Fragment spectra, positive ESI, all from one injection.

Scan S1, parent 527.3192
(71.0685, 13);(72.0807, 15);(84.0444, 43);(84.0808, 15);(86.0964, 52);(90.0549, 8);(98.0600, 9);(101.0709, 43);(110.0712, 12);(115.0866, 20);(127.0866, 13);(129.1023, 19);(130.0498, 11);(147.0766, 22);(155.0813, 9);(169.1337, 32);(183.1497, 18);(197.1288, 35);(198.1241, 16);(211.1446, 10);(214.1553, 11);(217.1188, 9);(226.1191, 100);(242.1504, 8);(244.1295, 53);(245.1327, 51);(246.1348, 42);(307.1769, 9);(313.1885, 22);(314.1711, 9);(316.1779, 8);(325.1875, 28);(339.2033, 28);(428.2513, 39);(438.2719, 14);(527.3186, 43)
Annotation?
Likely formula C24H42N6O7 ([M+H]+, ion C24H43N6O7+). It comes off at 3.2 min.
Fragment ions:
- 72.0807: C4H10N+
- 84.0444: C4H6NO+
- 84.0808: C5H10N+
- 86.0964: C5H12N+
- 90.0549: C3H8NO2+
- 98.0600: C5H8NO+
- 101.0709: C4H9N2O+
- 110.0712: C5H8N3+
- 115.0866: C5H11N2O+
- 127.0866: C6H11N2O+
- 129.1023: C6H13N2O+
- 130.0498: C5H8NO3+
- 147.0766: C5H11N2O3+
- 155.0813: C7H11N2O2+
- 169.1337: C9H17N2O+
- 183.1497: C10H19N2O+
- 197.1288: C10H17N2O2+
- 198.1241: C9H16N3O2+
- 211.1446: C11H19N2O2+
- 214.1553: C10H20N3O2+
- 226.1191: C10H16N3O3+
- 242.1504: C11H20N3O3+
- 244.1295: C10H18N3O4+
- 245.1327: C19H17+
- 307.1769: C15H23N4O3+
- 314.1711: C14H24N3O5+
- 325.1875: C15H25N4O4+
- 339.2033: C16H27N4O4+ (C8H16N2O3 lost)
- 428.2513: C19H34N5O6+ (C5H9NO lost)
- 438.2719: C21H36N5O5+ (C3H7NO2 lost)
- 527.3186: C24H43N6O7+ precursor

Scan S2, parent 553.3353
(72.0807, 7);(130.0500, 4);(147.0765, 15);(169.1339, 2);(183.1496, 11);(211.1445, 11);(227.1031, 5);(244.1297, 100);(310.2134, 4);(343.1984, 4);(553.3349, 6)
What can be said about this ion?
Tentatively CC(C)CC(N)C(=O)N1CCCC1C(=O)NC(C(=O)N1CCCC1C(=O)NC(CCC(N)=O)C(=O)O)C(C)C or a related isomer (C26H44N6O7, [M+H]+). It comes off at 3.1 min.
Possible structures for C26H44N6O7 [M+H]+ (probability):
- CC(C)CC(N)C(=O)N1CCCC1C(=O)NC(C(=O)N1CCCC1C(=O)NC(CCC(N)=O)C(=O)O)C(C)C (0.53)
- CCC(C)C(N)C(=O)N1CCCC1C(=O)NC(C(=O)N1CCCC1C(=O)NC(CCC(N)=O)C(=O)O)C(C)C (in silico) (0.07)
- something else (0.40)
Fragment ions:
- 72.0807: C4H10N+
- 147.0765: C5H11N2O3+
- 183.1496: C10H19N2O+
- 211.1445: C11H19N2O2+
- 244.1297: C10H18N3O4+
- 553.3349: C26H45N6O7+ precursor

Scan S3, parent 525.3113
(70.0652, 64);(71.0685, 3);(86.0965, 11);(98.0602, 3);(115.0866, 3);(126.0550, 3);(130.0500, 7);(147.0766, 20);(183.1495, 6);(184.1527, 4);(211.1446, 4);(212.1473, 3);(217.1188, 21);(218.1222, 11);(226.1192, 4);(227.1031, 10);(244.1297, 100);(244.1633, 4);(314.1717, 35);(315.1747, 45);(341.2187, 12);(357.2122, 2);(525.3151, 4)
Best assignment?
Ion formula probably C26H45N4O5S+. It comes off at 3.2 min.
Fragment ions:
- 70.0652: C4H8N+
- 86.0965: C5H12N+
- 130.0500: C5H8NO3+
- 147.0766: C5H11N2O3+
- 183.1495: C10H19N2O+
- 217.1188: C9H17N2O4+
- 226.1192: C10H16N3O3+
- 227.1031: C10H15N2O4+
- 244.1297: C10H18N3O4+
- 314.1717: C14H24N3O5+
- 341.2187: C16H29N4O4+ (C10H16OS lost)
- 525.3151: C26H45N4O5S+ precursor

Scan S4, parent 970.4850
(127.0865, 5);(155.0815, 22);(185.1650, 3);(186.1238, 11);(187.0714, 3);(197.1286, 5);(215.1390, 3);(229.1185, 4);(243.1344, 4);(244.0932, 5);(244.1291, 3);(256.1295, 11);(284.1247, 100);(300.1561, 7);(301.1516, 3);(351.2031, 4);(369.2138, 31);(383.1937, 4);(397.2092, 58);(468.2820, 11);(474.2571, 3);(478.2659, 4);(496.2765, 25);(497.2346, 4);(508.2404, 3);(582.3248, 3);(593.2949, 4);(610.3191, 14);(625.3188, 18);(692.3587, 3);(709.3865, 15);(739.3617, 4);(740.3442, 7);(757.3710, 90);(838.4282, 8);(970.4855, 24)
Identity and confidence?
Ion formula probably C46H68N9O14+. Another ion of the same compound would help confirm this. It comes off at 3.2 min.
Fragment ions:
- 127.0865: C6H11N2O+
- 155.0815: C7H11N2O2+
- 186.1238: C8H16N3O2+
- 197.1286: C10H17N2O2+
- 256.1295: C11H18N3O4+
- 970.4855: C46H68N9O14+ precursor

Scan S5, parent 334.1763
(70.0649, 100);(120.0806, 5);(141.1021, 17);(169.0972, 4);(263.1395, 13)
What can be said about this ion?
[M+H]+ of C17H23N3O4; probably Ala-Pro-Phe, CC(N)C(=O)N1CCCC1C(=O)NC(Cc1ccccc1)C(=O)O or a near isomer. It comes off at 3.1 min.
Possible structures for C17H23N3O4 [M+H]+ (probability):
- Ala-Pro-Phe, CC(N)C(=O)N1CCCC1C(=O)NC(Cc1ccccc1)C(=O)O (0.75)
- something else (0.25)
Fragment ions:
- 70.0649: C4H8N+
- 120.0806: C8H10N+
- 141.1021: C7H13N2O+ (C10H11NO3 lost)
- 263.1395: C14H19N2O3+ (C3H5NO lost)

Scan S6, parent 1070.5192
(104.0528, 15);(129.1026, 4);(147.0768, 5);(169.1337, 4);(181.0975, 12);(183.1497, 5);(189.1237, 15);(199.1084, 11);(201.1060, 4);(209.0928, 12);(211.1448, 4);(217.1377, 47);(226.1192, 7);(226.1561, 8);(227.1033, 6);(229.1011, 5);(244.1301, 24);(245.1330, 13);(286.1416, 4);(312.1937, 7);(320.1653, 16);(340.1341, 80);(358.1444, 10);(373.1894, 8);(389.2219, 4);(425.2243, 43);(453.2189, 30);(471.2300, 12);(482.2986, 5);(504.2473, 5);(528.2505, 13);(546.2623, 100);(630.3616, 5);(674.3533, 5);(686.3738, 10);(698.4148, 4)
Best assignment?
Ion formula probably C44H72N13O18+. Another ion of the same compound would help confirm this. It comes off at 3.2 min.
Fragment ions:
- 147.0768: C5H11N2O3+
- 181.0975: C9H13N2O2+
- 183.1497: C10H19N2O+
- 189.1237: C8H17N2O3+
- 199.1084: C9H15N2O3+
- 209.0928: C10H13N2O3+
- 226.1192: C10H16N3O3+
- 226.1561: C11H20N3O2+
- 245.1330: C19H17+
- 286.1416: C13H16N7O+
- 312.1937: C16H22N7+

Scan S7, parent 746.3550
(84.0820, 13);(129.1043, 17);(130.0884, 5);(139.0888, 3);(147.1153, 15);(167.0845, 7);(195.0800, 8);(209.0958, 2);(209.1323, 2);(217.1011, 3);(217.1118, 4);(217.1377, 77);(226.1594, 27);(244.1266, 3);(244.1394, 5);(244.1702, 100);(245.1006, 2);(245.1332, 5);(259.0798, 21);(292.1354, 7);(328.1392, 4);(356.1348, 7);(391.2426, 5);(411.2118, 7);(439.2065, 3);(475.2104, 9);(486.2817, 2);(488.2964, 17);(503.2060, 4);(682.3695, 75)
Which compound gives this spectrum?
Likely formula C35H51N7O9S ([M+H]+, ion C35H52N7O9S+). Class: Polypeptides. It comes off at 3.2 min.
Possible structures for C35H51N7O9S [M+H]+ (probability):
- CS(=O)CCC(NC(=O)C1CCC(=O)N1)C(=O)N1CCCC1C(=O)NC(Cc1ccccc1)C(=O)N1CCCC1C(=O)NC(CCCCN)C(=O)O (in silico) (0.20)
- something else (0.80)
Fragment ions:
- 167.0845: C5H15N2O2S+
- 217.1118: C8H17N4OS+
- 217.1377: C10H21N2OS+
- 226.1594: C16H20N+
- 244.1702: C16H22NO+
- 245.1332: C19H17+
- 682.3695: C35H50N6O8+•

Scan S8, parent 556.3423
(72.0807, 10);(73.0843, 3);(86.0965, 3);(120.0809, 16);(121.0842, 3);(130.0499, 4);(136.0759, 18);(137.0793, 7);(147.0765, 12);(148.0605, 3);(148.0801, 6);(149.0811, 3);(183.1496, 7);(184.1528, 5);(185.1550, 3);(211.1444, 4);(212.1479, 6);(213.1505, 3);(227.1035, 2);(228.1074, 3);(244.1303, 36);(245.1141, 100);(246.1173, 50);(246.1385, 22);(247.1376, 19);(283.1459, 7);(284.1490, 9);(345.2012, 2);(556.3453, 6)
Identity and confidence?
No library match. No formula scored well. Fragments with one fitting formula: 147.0765 C5H11N2O3+, 136.0759 C8H10NO+, 120.0809 C8H10N+, 72.0807 C4H10N+. It comes off at 3.2 min.

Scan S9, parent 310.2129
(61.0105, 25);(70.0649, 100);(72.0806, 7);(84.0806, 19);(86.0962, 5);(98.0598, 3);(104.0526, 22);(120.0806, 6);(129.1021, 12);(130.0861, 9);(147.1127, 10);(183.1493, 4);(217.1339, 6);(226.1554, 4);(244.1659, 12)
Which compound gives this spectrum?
Ion formula probably C16H28N3O3+. Another ion of the same compound would help confirm this. It comes off at 3.1 min.
Fragment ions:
- 70.0649: C4H8N+
- 72.0806: C4H10N+
- 84.0806: C5H10N+
- 86.0962: C5H12N+
- 120.0806: C8H10N+ (C8H18N2O3 lost)
- 129.1021: C6H13N2O+ (C10H15NO2 lost)
- 130.0861: C6H12NO2+ (C10H16N2O lost)
- 147.1127: C6H15N2O2+ (C10H13NO lost)
- 183.1493: C10H19N2O+ (C6H9NO2 lost)
- 217.1339: C13H17N2O+ (C3H11NO2 lost)
- 244.1659: C11H22N3O3+ (C5H6 lost)

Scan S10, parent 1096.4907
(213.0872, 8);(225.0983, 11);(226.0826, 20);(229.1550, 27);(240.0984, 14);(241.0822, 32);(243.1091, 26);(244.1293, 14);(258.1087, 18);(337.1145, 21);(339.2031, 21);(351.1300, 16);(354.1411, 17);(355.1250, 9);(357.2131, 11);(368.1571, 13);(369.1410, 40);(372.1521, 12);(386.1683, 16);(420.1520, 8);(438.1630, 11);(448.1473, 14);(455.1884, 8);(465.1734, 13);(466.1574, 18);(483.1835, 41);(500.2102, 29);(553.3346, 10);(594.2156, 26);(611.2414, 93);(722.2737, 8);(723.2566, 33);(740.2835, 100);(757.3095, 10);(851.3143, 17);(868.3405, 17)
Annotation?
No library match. No formula scored well. It comes off at 3.1 min.

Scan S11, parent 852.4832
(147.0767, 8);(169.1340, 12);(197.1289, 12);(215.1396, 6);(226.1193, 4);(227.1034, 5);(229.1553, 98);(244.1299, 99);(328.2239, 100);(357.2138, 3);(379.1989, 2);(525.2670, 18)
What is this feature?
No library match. No formula scored well. Fragments with one fitting formula: 169.1340 C9H17N2O+, 147.0767 C5H11N2O3+. It comes off at 3.2 min.

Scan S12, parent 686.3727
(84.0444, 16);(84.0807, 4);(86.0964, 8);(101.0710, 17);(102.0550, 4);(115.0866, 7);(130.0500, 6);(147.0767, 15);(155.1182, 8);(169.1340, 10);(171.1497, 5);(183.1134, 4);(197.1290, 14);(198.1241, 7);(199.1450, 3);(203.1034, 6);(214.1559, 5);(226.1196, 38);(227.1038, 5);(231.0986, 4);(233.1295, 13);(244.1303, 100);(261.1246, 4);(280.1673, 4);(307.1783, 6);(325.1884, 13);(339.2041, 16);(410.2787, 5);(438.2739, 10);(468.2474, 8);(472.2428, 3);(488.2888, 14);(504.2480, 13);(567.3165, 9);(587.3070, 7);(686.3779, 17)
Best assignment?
Likely formula C30H51N7O11 ([M+H]+, ion C30H52N7O11+). A better scan would help confirm this. It comes off at 3.2 min.
Fragment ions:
- 84.0444: C4H6NO+
- 84.0807: C5H10N+
- 86.0964: C5H12N+
- 101.0710: C4H9N2O+
- 115.0866: C5H11N2O+
- 130.0500: C5H8NO3+
- 147.0767: C5H11N2O3+
- 155.1182: C8H15N2O+
- 169.1340: C9H17N2O+
- 171.1497: C9H19N2O+
- 183.1134: C9H15N2O2+
- 197.1290: C10H17N2O2+
- 198.1241: C9H16N3O2+
- 214.1559: C10H20N3O2+
- 226.1196: C10H16N3O3+
- 233.1295: C13H17N2O2+
- 438.2739: C23H38N2O6+•
- 504.2480: C26H36N2O8+•
- 686.3779: C30H52N7O11+ precursor

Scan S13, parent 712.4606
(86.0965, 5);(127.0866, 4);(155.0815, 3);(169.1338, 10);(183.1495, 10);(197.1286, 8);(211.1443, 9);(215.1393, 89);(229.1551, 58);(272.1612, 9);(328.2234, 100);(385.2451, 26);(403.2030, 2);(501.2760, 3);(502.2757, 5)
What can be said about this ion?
Likely formula C34H61N7O9 ([M+H]+, ion C34H62N7O9+). It comes off at 3.2 min.
Fragment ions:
- 86.0965: C5H12N+
- 169.1338: C9H17N2O+
- 183.1495: C10H19N2O+
- 197.1286: C10H17N2O2+
- 211.1443: C11H19N2O2+
- 215.1393: C10H19N2O3+
- 229.1551: C11H21N2O3+
- 502.2757: C23H40N3O9+

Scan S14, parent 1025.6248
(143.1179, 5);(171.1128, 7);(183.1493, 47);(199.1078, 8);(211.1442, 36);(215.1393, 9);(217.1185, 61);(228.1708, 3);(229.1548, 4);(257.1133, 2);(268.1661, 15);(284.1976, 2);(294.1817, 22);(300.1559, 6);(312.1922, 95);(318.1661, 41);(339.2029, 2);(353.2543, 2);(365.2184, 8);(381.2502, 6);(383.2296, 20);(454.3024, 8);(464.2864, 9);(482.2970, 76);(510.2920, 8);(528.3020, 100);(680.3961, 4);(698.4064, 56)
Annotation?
Ion formula probably C46H86N10NaO14+. Another ion of the same compound would help confirm this. It comes off at 3.2 min.
Fragment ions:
- 143.1179: C7H15N2O+
- 171.1128: C8H15N2O2+
- 183.1493: C10H19N2O+
- 199.1078: C9H15N2O3+
- 211.1442: C11H19N2O2+
- 215.1393: C10H19N2O3+
- 217.1185: C9H17N2O4+
- 229.1548: C11H21N2O3+
- 268.1661: C13H22N3O3+

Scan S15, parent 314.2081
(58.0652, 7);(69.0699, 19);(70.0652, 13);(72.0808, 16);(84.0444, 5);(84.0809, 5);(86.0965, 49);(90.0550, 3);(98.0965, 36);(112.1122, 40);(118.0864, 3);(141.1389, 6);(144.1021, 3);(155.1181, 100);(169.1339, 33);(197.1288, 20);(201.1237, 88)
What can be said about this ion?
Likely formula C15H27N3O4 ([M+H]+, ion C15H28N3O4+). It comes off at 3.2 min.
Fragment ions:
- 58.0652: C3H8N+
- 69.0699: C5H9+
- 70.0652: C4H8N+
- 72.0808: C4H10N+
- 84.0444: C4H6NO+
- 84.0809: C5H10N+
- 86.0965: C5H12N+
- 98.0965: C6H12N+
- 112.1122: C7H14N+
- 141.1389: C8H17N2+ (C7H11NO4 lost)
- 155.1181: C8H15N2O+ (C7H13NO3 lost)
- 169.1339: C9H17N2O+ (C6H11NO3 lost)
- 197.1288: C10H17N2O2+ (C5H11NO2 lost)
- 201.1237: C9H17N2O3+ (C6H11NO lost)

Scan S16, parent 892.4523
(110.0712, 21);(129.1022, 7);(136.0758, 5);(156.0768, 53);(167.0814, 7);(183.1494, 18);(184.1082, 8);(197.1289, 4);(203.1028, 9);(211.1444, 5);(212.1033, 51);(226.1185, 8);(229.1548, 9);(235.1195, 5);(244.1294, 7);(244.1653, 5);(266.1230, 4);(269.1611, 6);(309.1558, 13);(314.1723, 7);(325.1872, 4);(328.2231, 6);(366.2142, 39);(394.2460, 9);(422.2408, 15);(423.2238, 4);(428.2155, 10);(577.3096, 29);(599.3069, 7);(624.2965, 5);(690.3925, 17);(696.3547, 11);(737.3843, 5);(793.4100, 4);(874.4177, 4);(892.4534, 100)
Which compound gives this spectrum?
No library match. No formula scored well. Fragments with one fitting formula: 156.0768 C6H10N3O2+, 136.0758 C8H10NO+, 129.1022 C6H13N2O+, 110.0712 C5H8N3+. It comes off at 3.3 min.

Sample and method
Organism: Escherichia coli
Acquired on: Orbitrap ID-X
Extract: XAD resin
Medium: LB
Method: Orbitrap ID-X LC-MS/MS
Data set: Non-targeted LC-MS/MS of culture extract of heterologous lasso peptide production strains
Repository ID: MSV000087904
